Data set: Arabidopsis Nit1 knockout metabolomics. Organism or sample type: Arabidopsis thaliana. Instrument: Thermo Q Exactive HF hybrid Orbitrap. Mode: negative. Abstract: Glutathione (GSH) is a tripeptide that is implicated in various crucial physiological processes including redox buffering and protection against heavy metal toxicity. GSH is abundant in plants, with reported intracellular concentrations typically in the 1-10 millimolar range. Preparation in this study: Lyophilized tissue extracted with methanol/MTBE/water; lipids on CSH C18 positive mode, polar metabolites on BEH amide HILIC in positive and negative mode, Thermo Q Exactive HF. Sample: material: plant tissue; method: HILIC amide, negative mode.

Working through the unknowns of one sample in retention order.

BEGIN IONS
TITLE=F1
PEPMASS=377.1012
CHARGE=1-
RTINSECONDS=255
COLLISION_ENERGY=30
112.987 100 C4HO4-
203.037 87
99.007 49 C4H3O3-
142.998 44 C5H3O5-
173.009 38 C6H5O6-
359.042 27
111.008 25 C5H3O3-
179.071 16
245.048 14
154.998 10
END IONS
[M+Cl]- of C16H22O8; a weak lead is coniferin, COc1cc(C=CCO)ccc1OC1OC(CO)C(O)C(O)C1O or something close to it. A better scan would help confirm this. Estimated probability 0.59.
Chance of each structure for C16H22O8 [M+Cl]-: coniferin, COc1cc(C=CCO)ccc1OC1OC(CO)C(O)C(O)C1O: 0.37 | none of these: 0.63

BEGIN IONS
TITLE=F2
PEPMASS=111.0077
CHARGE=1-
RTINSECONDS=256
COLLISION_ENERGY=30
83.013 100 C4H3O2-
55.018 34 C3H3O-
111.008 18 precursor
END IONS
Likely formula C5H4O3 ([M-H]-, ion C5H3O3-). Estimated probability 0.87.
Chance of each structure for C5H4O3 [M-H]-: 3-hydroxy-2H-pyran-2-one, O=c1occcc1O: 0.19 | 3-Hydroxy-4H-pyran-4-one, O=c1ccocc1O: 0.07 | 4-hydroxyfuran-3-carbaldehyde, O=Cc1cocc1O: 0.06 | 5-hydroxyfuran-2-carbaldehyde, O=Cc1ccc(O)o1: 0.04 | 5-oxo-2H-furan-3-carbaldehyde, O=CC1=CC(=O)OC1: 0.03 | none of these: 0.61

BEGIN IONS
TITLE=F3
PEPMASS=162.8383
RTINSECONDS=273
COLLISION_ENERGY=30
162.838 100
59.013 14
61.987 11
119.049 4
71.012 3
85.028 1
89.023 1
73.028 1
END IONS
No confident formula. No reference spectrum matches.

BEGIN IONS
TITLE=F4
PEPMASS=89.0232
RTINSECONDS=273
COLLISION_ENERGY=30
89.023 100 precursor
59.013 20 C2H3O2-
60.992 5 CHO3-
71.013 5 C3H3O2-
END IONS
Likely formula C3H6O3 ([M-H]-, ion C3H5O3-). Estimated probability 0.82.
Chance of each structure for C3H6O3 [M-H]-: oxetane-2,2-diol, OC1(O)CCO1: 0.09 | cyclopropane-1,1,2-triol, OC1CC1(O)O: 0.09 | 3-(hydroxymethyl)oxiran-2-ol, OCC1OC1O: 0.05 | none of these: 0.77

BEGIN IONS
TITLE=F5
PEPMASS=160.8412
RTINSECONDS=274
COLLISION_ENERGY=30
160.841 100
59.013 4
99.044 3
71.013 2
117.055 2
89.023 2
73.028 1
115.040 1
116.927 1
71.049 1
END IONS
No confident formula. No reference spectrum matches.

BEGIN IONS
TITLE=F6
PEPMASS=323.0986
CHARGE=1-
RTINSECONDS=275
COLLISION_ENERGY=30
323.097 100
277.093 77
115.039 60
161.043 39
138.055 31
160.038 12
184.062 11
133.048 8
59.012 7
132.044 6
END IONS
Best ion formula, uncertain: C12H19O10-.

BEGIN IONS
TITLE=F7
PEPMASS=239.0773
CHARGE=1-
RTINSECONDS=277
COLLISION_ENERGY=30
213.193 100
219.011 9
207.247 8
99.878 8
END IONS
Best ion formula, uncertain: C8H15O8-. Some main peaks are unassigned, so the spectrum may be mixed.

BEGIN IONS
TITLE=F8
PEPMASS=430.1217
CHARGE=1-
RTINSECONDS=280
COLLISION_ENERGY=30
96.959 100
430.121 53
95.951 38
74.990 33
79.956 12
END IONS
Tentative formulas, best first: C17H25N3O6PS- 0.29. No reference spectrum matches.

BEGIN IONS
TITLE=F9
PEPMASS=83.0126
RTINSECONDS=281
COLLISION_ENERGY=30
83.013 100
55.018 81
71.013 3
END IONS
Mass differences fit CO to 55.018. By mass alone: 55.018 C3H3O-. No confident formula. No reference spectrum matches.

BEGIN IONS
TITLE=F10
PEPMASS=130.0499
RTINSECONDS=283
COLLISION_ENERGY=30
88.039 100 C3H6NO2-
68.021 15
130.050 5 precursor
58.037 5
57.033 4 C3H5O-
END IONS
[M-H]- of C5H9NO3, probably N-acetylalanine, CC(=O)NC(C)C(=O)O. Class: Carboxylic acids and derivatives. Estimated probability 0.78.
Chance of each structure for C5H9NO3 [M-H]-: N-acetylalanine, CC(=O)NC(C)C(=O)O: 0.78 | none of these: 0.22

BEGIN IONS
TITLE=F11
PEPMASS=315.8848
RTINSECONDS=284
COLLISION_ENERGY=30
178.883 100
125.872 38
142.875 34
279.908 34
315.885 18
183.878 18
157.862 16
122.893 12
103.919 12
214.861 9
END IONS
Reads as inorganic or metal-containing ion. Estimated probability 0.80.

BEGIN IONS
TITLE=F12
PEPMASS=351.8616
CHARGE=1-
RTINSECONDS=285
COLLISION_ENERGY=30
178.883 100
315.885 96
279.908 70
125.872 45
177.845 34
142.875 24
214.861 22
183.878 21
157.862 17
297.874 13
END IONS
Reads as inorganic or metal-containing ion. Estimated probability 0.80.

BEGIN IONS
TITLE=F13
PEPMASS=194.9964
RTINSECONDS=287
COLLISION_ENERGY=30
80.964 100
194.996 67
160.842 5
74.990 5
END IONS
Reads as inorganic or metal-containing ion. Estimated probability 0.80.

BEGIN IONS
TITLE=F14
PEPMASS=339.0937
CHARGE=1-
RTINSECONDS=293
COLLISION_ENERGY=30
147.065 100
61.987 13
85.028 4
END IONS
Tentative formulas, best first: C13H15N4O7- 0.22. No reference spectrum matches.

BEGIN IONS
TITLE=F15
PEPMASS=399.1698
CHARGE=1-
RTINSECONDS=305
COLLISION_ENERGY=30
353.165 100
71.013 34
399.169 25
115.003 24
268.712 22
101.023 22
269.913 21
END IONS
By mass alone: 115.003 C4H3O4-, 101.023 C4H5O3-, 71.013 C3H3O2-. Tentative formulas, best first: C22H24FN2O4- 0.12. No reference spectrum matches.
